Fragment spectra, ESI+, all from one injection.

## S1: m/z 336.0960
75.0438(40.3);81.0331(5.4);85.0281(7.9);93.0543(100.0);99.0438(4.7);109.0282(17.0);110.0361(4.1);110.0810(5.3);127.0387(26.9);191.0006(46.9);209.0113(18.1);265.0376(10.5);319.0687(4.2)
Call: Tentatively O=S(=O)(O)CC1OC(OCC(O)CO)C(O)C(O)C1O or a related isomer (C9H18O10S, [M+NH4]+). Class: Glycerolipids. (p = 0.68). tR 0.7 min.
Possible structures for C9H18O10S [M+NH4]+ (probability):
- O=S(=O)(O)CC1OC(OCC(O)CO)C(O)C(O)C1O: 0.68
- O=S(=O)(O)CC1OC(OC(CO)CO)C(O)C(O)C1O: 0.09
- other: 0.23
Peaks:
- m/z 75.0438 C3H7O2+
- m/z 81.0331 C5H5O+
- m/z 85.0281 C4H5O2+
- m/z 93.0543 C3H9O3+
- m/z 99.0438 C5H7O2+
- m/z 109.0282 C6H5O2+
- m/z 127.0387 C6H7O3+
- m/z 191.0006 C6H7O5S+
- m/z 209.0113 C6H9O6S+
- m/z 265.0376 C9H13O7S+
- m/z 319.0687 C9H19O10S+

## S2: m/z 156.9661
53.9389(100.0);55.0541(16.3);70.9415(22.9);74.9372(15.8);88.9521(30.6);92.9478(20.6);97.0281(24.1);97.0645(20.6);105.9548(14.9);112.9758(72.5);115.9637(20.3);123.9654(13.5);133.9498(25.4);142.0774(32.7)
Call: Precursor loses CO2 to 112.9758. tR 0.4 min.

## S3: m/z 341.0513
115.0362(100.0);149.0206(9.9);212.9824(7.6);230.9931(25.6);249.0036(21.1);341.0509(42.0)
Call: Likely O=S(=O)(O)CC1OC(OCC(O)CO)C(O)C(O)C1O or a close isomer (C9H18O10S, [M+Na]+). Class: Glycerolipids. (p = 0.71). tR 0.6 min.
Possible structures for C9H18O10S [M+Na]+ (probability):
- O=S(=O)(O)CC1OC(OCC(O)CO)C(O)C(O)C1O: 0.71
- O=S(=O)(O)CC1OC(OC(CO)CO)C(O)C(O)C1O: 0.13
- other: 0.16
Peaks:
- m/z 115.0362 C3H8NaO3+
- m/z 249.0036 C6H10NaO7S+
- m/z 341.0509 precursor

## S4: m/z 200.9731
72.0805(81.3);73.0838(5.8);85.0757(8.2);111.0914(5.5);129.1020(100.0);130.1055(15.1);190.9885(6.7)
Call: Likely calcium adduct ion: CaC8H3NO3+. A better scan would help confirm this. (p = 0.87). tR 0.5 min.

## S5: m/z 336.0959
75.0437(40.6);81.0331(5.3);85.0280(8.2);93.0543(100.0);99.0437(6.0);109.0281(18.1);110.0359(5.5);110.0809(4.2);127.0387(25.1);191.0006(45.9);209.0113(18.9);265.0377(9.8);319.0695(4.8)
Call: Tentatively O=S(=O)(O)CC1OC(OCC(O)CO)C(O)C(O)C1O or a related isomer (C9H18O10S, [M+NH4]+). (p = 0.68). tR 0.6 min.
Possible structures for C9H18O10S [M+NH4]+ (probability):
- O=S(=O)(O)CC1OC(OCC(O)CO)C(O)C(O)C1O: 0.68
- O=S(=O)(O)CC1OC(OC(CO)CO)C(O)C(O)C1O: 0.09
- other: 0.23
Peaks:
- m/z 75.0437 C3H7O2+
- m/z 81.0331 C5H5O+
- m/z 85.0280 C4H5O2+
- m/z 93.0543 C3H9O3+
- m/z 99.0437 C5H7O2+
- m/z 109.0281 C6H5O2+
- m/z 127.0387 C6H7O3+
- m/z 191.0006 C6H7O5S+
- m/z 209.0113 C6H9O6S+
- m/z 265.0377 C9H13O7S+
- m/z 319.0695 C9H19O10S+

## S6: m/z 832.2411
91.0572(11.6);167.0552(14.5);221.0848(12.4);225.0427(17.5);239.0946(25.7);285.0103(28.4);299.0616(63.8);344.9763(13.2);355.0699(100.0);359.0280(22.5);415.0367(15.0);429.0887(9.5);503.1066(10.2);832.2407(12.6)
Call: Reads as siloxane background ion. (p = 0.95). tR 0.4 min.

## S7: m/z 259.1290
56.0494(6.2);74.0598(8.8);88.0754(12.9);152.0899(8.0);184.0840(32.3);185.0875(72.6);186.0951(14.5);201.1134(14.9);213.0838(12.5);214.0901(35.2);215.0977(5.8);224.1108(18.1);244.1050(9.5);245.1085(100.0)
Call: The ion is C11H19N2O5+. A better scan would help confirm this. Much of the strong signal is not assigned to this ion. tR 0.7 min.

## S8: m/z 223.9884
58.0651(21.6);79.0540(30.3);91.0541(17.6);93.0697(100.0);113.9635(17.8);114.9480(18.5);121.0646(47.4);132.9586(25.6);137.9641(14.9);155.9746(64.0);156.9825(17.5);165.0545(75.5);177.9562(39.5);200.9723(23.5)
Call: Reads as inorganic or metal-containing ion. (p = 0.80). tR 0.4 min.

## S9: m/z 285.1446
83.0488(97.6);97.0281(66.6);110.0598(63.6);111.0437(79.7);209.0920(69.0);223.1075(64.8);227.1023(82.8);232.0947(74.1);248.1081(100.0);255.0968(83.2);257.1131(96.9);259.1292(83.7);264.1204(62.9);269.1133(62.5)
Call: The ion is C13H21N2O5+. Class: Carboxylic acids and derivatives. A better scan would help confirm this. (p = 0.98). tR 0.7 min.
Peaks:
- m/z 83.0488 C5H7O+
- m/z 97.0281 C5H5O2+
- m/z 110.0598 C6H8NO+
- m/z 111.0437 C6H7O2+
- m/z 209.0920 C10H13N2O3+
- m/z 223.1075 C11H15N2O3+
- m/z 227.1023 C10H15N2O4+
- m/z 255.0968 C11H15N2O5+
- m/z 257.1131 C11H17N2O5+
- m/z 259.1292 C11H19N2O5+
- m/z 269.1133 C12H17N2O5+

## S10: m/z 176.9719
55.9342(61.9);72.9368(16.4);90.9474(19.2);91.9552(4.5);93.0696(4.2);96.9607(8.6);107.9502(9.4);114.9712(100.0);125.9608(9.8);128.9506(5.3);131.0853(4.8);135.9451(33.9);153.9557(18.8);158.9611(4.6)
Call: Reads as inorganic or metal-containing ion. (p = 0.80). tR 0.4 min.

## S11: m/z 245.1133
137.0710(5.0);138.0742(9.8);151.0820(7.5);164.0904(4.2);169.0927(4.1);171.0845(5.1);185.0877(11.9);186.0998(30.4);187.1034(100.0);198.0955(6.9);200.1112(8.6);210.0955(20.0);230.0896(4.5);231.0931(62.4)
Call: The ion is C10H17N2O5+. A better scan would help confirm this. Much of the strong signal is not assigned to this ion. tR 0.7 min.

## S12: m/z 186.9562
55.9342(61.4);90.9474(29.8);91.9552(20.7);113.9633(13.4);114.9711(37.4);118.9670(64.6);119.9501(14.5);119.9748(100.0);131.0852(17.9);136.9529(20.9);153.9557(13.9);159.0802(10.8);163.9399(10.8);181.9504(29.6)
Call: Reads as inorganic or metal-containing ion. (p = 0.80). tR 0.4 min.

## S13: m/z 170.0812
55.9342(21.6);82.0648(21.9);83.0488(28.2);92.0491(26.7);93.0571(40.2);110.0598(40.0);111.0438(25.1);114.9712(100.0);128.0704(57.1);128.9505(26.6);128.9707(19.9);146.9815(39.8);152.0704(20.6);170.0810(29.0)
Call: Ion formula probably C8H12NO3+. (p = 0.76). tR 0.4 min.
Peaks:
- m/z 82.0648 C5H8N+
- m/z 83.0488 C5H7O+
- m/z 92.0491 C6H6N+
- m/z 93.0571 C6H7N+•
- m/z 110.0598 C6H8NO+
- m/z 111.0438 C6H7O2+
- m/z 128.0704 C6H10NO2+
- m/z 152.0704 C8H10NO2+
- m/z 170.0810 precursor

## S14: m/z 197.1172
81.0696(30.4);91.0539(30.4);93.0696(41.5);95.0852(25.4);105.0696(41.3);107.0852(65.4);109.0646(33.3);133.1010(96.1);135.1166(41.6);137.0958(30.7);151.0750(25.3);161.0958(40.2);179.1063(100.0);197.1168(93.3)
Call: Likely Loliolide, CC1(C)CC(O)CC2(C)OC(=O)C=C12 or a close isomer (C11H16O3, [M+H]+). (p = 0.78). tR 0.4 min.
Possible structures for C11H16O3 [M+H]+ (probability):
- Loliolide, CC1(C)CC(O)CC2(C)OC(=O)C=C12: 0.41
- other: 0.59
Peaks:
- m/z 81.0696 C6H9+
- m/z 91.0539 C7H7+
- m/z 93.0696 C7H9+
- m/z 95.0852 C7H11+
- m/z 105.0696 C8H9+
- m/z 107.0852 C8H11+
- m/z 109.0646 C7H9O+
- m/z 133.1010 C10H13+
- m/z 135.1166 C10H15+
- m/z 137.0958 C9H13O+
- m/z 151.0750 C9H11O2+
- m/z 161.0958 C11H13O+
- m/z 179.1063 C11H15O2+
- m/z 197.1168 precursor

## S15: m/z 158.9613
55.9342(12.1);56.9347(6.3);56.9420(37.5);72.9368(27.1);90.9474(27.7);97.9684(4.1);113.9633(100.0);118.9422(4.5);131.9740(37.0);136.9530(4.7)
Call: Reads as inorganic or metal-containing ion. (p = 0.80). tR 0.4 min.

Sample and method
Instrument: Orbitrap Fusion Lumos
Material: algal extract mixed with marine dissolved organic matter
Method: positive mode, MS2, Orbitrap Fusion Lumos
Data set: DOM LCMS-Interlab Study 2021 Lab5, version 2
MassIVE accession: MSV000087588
